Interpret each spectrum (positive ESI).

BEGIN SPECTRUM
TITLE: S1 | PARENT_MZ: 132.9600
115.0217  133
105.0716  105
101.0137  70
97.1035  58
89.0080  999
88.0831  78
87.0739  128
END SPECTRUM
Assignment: Likely inorganic or metal-containing ion. A better scan would help confirm this. Estimated probability 0.78. Eluted at 415 s.

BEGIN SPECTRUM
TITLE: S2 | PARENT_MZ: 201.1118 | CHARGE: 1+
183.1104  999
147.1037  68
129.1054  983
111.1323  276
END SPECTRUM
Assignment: Tentative composition C10H17O4+. A better scan would help confirm this. Much of the strong signal is not assigned to this ion. Eluted at 416 s.

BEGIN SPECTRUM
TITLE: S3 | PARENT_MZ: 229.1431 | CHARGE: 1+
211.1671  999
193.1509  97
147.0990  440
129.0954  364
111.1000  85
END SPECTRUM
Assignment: Tentative composition C12H21O4+. A better scan would help confirm this. Much of the strong signal is not assigned to this ion. Eluted at 415 s.

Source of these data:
Sample origin: Homo sapiens
Instrument: LTQ Orbitrap Velos (Thermo Scientific)
Preparation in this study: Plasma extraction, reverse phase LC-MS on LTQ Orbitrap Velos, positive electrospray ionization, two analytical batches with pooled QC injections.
Sample: material: maternal plasma
Title: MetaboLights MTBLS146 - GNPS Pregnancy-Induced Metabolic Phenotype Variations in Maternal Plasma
